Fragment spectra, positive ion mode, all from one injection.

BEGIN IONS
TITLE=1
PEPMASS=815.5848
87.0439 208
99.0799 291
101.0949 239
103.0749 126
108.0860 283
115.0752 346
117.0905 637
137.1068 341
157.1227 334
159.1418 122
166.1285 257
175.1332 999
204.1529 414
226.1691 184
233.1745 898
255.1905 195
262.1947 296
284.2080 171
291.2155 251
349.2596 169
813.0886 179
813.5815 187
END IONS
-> By mass alone: 157.1227 C9H17O2+, 137.1068 C8H13N2+, 115.0752 C6H11O2+, 87.0439 C4H7O2+. Retention time: 505 s.

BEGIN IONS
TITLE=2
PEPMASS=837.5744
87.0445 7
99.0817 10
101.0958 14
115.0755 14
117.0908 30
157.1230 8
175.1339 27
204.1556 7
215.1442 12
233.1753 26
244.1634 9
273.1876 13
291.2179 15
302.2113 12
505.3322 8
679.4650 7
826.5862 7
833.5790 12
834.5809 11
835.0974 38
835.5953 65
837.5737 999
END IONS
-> By mass alone: 117.0908 C6H13O2+, 115.0755 C6H11O2+, 101.0958 C6H13O+, 87.0445 C4H7O2+. Retention time: 506 s.

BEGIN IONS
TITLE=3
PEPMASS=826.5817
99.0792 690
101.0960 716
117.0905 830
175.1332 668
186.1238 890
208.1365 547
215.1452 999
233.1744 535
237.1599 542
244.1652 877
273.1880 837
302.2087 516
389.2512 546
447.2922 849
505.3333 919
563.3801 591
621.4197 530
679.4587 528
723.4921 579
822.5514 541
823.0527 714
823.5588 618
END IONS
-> By mass alone: 101.0960 C6H13O+. Retention time: 506 s.

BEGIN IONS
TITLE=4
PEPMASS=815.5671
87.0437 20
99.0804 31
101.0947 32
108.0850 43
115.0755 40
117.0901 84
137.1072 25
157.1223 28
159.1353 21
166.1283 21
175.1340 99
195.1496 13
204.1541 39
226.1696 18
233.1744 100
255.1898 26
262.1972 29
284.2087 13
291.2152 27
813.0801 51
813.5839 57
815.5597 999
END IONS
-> By mass alone: 157.1223 C9H17O2+, 137.1072 C8H13N2+, 115.0755 C6H11O2+, 99.0804 C6H11O+, 87.0437 C4H7O2+. Retention time: 506 s.

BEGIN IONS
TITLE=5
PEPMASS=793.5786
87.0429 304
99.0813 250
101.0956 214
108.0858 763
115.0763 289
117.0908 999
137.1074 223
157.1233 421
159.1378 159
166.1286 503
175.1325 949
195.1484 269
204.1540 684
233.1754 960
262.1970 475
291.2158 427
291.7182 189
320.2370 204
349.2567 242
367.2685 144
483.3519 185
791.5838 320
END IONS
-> By mass alone: 159.1378 C9H19O2+, 137.1074 C8H13N2+, 117.0908 C6H13O2+. Retention time: 507 s.

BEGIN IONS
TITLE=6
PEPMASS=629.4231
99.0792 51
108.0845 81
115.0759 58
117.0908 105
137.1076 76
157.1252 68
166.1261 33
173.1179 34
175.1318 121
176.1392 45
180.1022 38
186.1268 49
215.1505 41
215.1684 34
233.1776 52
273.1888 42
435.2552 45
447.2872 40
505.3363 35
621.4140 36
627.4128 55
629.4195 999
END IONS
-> By mass alone: 137.1076 C8H13N2+, 117.0908 C6H13O2+. Retention time: 507 s.

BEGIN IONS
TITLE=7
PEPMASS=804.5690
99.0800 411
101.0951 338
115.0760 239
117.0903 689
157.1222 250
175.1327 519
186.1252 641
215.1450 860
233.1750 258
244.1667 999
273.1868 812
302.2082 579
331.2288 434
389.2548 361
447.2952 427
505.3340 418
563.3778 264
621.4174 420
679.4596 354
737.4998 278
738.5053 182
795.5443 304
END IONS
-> By mass alone: 157.1222 C9H17O2+. Retention time: 507 s.

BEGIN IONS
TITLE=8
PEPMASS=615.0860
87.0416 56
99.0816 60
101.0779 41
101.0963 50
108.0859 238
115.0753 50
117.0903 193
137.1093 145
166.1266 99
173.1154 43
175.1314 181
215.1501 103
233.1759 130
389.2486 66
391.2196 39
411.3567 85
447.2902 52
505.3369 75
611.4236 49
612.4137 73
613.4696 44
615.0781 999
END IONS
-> By mass alone: 115.0753 C6H11O2+, 101.0963 C6H13O+. Retention time: 508 s.

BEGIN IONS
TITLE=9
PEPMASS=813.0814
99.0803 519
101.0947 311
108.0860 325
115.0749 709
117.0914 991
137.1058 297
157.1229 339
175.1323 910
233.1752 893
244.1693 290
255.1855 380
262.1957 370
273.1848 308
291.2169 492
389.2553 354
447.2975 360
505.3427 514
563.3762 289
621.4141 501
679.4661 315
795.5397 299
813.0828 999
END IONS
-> By mass alone: 117.0914 C6H13O2+, 99.0803 C6H11O+. Retention time: 509 s.

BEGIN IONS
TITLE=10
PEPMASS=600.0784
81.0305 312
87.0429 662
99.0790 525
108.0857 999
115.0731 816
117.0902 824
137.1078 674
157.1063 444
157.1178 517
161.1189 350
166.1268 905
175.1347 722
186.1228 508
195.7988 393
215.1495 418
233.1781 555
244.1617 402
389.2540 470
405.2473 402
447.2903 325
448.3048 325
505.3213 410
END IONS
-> By mass alone: 137.1078 C8H13N2+. Retention time: 510 s.

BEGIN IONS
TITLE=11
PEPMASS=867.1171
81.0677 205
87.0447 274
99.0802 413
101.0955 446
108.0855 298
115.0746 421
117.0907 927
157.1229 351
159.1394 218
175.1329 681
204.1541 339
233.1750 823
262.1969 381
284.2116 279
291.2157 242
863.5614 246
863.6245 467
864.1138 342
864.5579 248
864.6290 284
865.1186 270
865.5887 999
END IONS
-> By mass alone: 117.0907 C6H13O2+, 99.0802 C6H11O+, 87.0447 C4H7O2+. Retention time: 510 s.

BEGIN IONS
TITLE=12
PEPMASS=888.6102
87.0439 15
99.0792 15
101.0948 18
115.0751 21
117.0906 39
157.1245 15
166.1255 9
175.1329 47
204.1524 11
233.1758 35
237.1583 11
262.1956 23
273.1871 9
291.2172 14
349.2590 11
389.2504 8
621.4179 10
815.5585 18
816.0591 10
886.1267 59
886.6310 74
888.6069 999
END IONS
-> By mass alone: 115.0751 C6H11O2+, 87.0439 C4H7O2+. Retention time: 511 s.

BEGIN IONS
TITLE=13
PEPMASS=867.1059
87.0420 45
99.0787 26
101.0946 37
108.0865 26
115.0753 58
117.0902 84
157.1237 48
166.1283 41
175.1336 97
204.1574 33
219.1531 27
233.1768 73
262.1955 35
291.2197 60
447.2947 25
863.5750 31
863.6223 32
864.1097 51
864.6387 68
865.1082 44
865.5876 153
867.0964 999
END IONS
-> By mass alone: 115.0753 C6H11O2+. Retention time: 511 s.

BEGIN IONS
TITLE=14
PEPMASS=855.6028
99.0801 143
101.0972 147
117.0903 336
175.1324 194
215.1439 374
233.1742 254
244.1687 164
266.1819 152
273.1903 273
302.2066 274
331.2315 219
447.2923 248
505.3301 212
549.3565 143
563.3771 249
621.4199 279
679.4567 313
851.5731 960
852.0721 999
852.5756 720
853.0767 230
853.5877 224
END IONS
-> By mass alone: 99.0801 C6H11O+. Retention time: 511 s.

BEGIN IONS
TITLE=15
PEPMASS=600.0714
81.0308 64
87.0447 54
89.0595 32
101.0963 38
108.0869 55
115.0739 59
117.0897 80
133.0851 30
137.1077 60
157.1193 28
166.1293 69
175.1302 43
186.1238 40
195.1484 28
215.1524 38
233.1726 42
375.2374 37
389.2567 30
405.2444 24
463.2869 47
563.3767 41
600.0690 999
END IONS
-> By mass alone: 137.1077 C8H13N2+, 101.0963 C6H13O+, 89.0595 C4H9O2+. Commonly read as 89.0595 (polyethylene glycol unit), though other structures fit. Retention time: 512 s.

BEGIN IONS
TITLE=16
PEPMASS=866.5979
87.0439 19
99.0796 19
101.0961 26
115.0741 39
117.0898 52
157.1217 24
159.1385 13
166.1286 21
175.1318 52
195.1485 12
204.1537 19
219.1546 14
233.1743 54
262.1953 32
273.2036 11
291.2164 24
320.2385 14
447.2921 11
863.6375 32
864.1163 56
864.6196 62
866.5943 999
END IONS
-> By mass alone: 101.0961 C6H13O+, 87.0439 C4H7O2+. Retention time: 513 s.

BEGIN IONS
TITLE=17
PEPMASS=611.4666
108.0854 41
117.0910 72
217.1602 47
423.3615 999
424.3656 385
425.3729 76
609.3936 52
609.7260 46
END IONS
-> Ion formula probably C39H63O5+. A better scan would help confirm this. Retention time: 513 s.
Peaks: m/z 117.0910 C6H13O2+ | m/z 423.3615 C30H47O+ loss of C9H16O4

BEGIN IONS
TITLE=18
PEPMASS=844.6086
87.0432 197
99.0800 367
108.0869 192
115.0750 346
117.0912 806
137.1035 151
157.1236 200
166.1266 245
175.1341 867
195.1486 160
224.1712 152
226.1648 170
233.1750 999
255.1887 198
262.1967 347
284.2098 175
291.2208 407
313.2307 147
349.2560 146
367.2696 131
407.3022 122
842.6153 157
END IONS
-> By mass alone: 117.0912 C6H13O2+, 115.0750 C6H11O2+, 87.0432 C4H7O2+. Retention time: 514 s.

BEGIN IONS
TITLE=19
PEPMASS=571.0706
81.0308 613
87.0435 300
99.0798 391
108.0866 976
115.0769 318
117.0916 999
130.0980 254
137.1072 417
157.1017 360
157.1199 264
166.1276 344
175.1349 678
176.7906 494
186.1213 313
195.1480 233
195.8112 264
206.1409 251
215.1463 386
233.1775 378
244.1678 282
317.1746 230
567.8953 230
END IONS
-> By mass alone: 137.1072 C8H13N2+, 87.0435 C4H7O2+. Retention time: 514 s.

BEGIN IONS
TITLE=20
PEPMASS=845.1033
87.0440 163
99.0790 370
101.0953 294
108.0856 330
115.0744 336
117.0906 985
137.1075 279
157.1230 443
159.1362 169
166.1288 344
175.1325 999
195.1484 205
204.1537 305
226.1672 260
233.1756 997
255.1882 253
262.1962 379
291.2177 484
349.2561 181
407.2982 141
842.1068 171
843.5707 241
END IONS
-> By mass alone: 137.1075 C8H13N2+, 117.0906 C6H13O2+, 87.0440 C4H7O2+. Retention time: 514 s.

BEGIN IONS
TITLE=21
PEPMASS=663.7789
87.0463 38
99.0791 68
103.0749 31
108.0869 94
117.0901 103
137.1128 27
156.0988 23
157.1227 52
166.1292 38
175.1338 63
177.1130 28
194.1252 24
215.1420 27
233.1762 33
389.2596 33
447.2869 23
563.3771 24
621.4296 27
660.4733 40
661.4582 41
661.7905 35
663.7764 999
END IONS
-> By mass alone: 157.1227 C9H17O2+. Retention time: 515 s.

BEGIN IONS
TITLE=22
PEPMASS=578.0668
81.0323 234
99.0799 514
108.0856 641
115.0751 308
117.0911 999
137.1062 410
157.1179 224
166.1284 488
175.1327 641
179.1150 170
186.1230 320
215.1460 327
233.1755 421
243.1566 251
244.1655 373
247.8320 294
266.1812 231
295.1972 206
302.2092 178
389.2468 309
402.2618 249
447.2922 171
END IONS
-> By mass alone: 117.0911 C6H13O2+, 115.0751 C6H11O2+. Retention time: 515 s.
